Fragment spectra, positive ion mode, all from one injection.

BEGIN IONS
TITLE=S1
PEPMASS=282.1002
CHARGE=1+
81.0340 5 C5H5O+
104.0531 6 C4H10NS+ (C6H10O6 lost)
133.0317 13 C5H9O2S+ (C5H11NO4 lost)
150.0583 5 C5H12NO2S+ (C5H8O4 lost)
152.0566 100 C4H10NO5+ (C6H10OS lost)
190.0708 6 C7H12NO5+ (C3H8OS lost)
200.0737 6 C9H14NO2S+ (CH6O4 lost)
218.0843 7 C9H16NO3S+ (CH2O2 + H2O lost)
246.0791 14 C10H16NO4S+ (2 H2O lost)
264.0897 20 C10H18NO5S+ (H2O lost)
END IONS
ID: Likely formula C10H19NO6S ([M+H]+, ion C10H20NO6S+). A better scan would help confirm this. Confidence 0.84. It comes off at 0.3 min.
Candidates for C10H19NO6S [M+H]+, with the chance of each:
7% CSCCC(NC(=O)C(O)CC(O)CO)C(=O)O (in silico)
4% CSCCC(NCC(=O)C(O)C(O)CO)C(=O)O
89% other

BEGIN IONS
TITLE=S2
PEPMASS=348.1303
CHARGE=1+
86.0969 100 C5H12N+
130.0498 20 C5H8NO3+
136.0616 51
148.0603 37 C5H10NO4+
173.1282 33
216.0878 17 C10H10N5O+ (C5H8O4 lost)
250.8800 23
268.8903 48
303.1091 29 C14H15N4O4+ (CH3NO lost)
348.1302 50 C15H18N5O5+ (precursor)
END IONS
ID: Best ion formula, uncertain: C15H18N5O5+. This spectrum alone may not be enough to confirm it. Confidence 0.51. It comes off at 0.5 min.
Candidates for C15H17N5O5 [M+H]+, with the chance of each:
24% Kinetin Riboside, OCC1OC(n2cnc3c(NCc4ccco4)ncnc32)C(O)C1O
76% other

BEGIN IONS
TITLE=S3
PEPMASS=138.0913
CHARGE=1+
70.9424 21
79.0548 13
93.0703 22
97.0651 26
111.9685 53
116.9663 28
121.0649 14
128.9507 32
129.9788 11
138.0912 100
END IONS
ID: Best ion formula, uncertain: C8H12NO+. This spectrum alone may not be enough to confirm it. It comes off at 1.1 min.

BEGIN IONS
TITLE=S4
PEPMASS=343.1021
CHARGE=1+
81.0340 15 C5H5O+
85.0290 6 C4H5O2+
86.0970 7
89.0602 9 C4H9O2+
140.0468 9
163.0753 7 C10H11O2+ (C5H8O7 lost)
181.0494 100 C9H9O4+ (C6H10O5 lost)
182.0529 12
199.0600 6 C9H11O5+ (C6H8O4 lost)
325.0922 6 C15H17O8+ (H2O lost)
END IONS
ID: [M+H-H2O]+ of C15H20O10; a weak lead is COc1cc(C(=O)OCC2OC(O)C(O)C(O)C2O)cc(OC)c1O or something close to it. Confidence 0.52. It comes off at 1.9 min.
Candidates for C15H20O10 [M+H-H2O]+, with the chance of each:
34% COc1cc(C(=O)OCC2OC(O)C(O)C(O)C2O)cc(OC)c1O
5% Benzoic acid + 1O, 2MeO, O-Hex, COc1cc(C(=O)OC2OC(CO)C(O)C(O)C2O)cc(OC)c1O
61% other

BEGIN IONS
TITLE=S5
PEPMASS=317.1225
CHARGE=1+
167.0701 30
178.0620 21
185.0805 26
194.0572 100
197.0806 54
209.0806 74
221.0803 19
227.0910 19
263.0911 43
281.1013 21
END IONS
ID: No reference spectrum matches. No formula scored well. Mass differences fit 2 H2O to 281.1013, 3 H2O to 263.0911, C5H8O4 to 185.0805. It comes off at 2.2 min.

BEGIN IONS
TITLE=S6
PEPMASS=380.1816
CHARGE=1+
72.0814 27 C4H10N+
86.0970 5 C5H12N+
120.0809 20 C8H10N+
127.0865 12 C6H11N2O+
142.0863 12 C7H12NO2+
166.0862 18 C9H12NO2+
169.0972 6 C8H13N2O2+
187.1076 100 C8H15N2O3+ (C10H11NO3 lost)
188.1112 8
215.1024 19 C9H15N2O4+ (C9H11NO2 lost)
END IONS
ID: [M+H]+ of C18H25N3O6; a weak lead is Asp-Val-Phe, CC(C)C(NC(=O)C(N)CC(=O)O)C(=O)NC(Cc1ccccc1)C(=O)O or something close to it. Confidence 0.68. It comes off at 2.5 min.
Candidates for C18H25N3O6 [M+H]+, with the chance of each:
68% Asp-Val-Phe, CC(C)C(NC(=O)C(N)CC(=O)O)C(=O)NC(Cc1ccccc1)C(=O)O
32% other

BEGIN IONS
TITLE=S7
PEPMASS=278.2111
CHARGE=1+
58.0659 100 C3H8N+
109.0651 11 C7H9O+ (C10H19NO lost)
121.0650 12 C8H9O+ (C9H19NO lost)
121.1015 10 C9H13+ (C8H15NO2 lost)
133.1013 18 C10H13+ (C7H15NO2 lost)
149.1325 12 C11H17+ (C6H11NO2 lost)
183.1382 14 C11H19O2+ (C6H9N lost)
219.0570 11
260.1999 18
278.2116 15 C17H28NO2+ (precursor)
END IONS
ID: Likely formula C17H27NO2 ([M+H]+, ion C17H28NO2+). Confidence 0.82. It comes off at 3.1 min.
Candidates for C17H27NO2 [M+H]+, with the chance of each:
30% CC1CCCC2(C)CC3OC(=O)C(CN(C)C)C3C=C12
9% CC1=CC2OC(=O)C(CN(C)C)C2CCC(C)=CCC1
61% other

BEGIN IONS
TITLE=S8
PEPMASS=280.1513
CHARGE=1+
82.9454 10
105.0701 12 C8H9+ (C5H14NNaO4 lost)
107.0493 14 C7H7O+ (C6H16NNaO3 lost)
109.0650 15 C7H9O+ (C6H14NNaO3 lost)
111.0809 11 C7H11O+ (C6H12NNaO3 lost)
116.0708 24 C5H10NO2+ (C8H13NaO2 lost)
125.0960 9 C8H13O+ (C5H10NNaO3 lost)
135.0804 11 C9H11O+ (C4H12NNaO3 lost)
262.1410 26 C13H21NNaO3+ (H2O lost)
280.1516 100 C13H23NNaO4+ (precursor)
END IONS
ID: Best ion formula, uncertain: C13H23NNaO4+. This ion alone may not settle the call. Confidence 0.64. It comes off at 3.3 min.

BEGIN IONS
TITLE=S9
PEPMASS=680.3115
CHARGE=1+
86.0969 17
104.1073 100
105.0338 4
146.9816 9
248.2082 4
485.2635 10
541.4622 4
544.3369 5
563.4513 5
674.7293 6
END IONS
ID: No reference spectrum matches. No formula scored well. Small ions: 104.1073 C5H14NO+, 86.0969 C5H12N+. Often a marker: 104.1073 (choline), 86.0969 (leucine or isoleucine immonium); isomers are possible. It comes off at 5.4 min.

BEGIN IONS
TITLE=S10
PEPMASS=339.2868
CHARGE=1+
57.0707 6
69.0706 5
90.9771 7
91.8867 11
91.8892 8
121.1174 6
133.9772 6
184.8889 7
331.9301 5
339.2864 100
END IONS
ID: Composition C19H40NaO3+; not identified further. This ion alone may not settle the call. It comes off at 7.1 min.

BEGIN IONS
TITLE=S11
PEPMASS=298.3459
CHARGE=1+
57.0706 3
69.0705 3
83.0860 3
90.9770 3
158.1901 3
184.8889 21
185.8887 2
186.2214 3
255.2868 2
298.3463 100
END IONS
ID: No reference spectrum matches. No formula scored well. Small ions: 83.0860 C6H11+. It comes off at 8.2 min.

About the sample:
Organism: Homo sapiens
Mass spectrometer: Q Exactive
Study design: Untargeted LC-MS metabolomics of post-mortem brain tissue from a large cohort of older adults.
This injection: material: brain tissue
Study: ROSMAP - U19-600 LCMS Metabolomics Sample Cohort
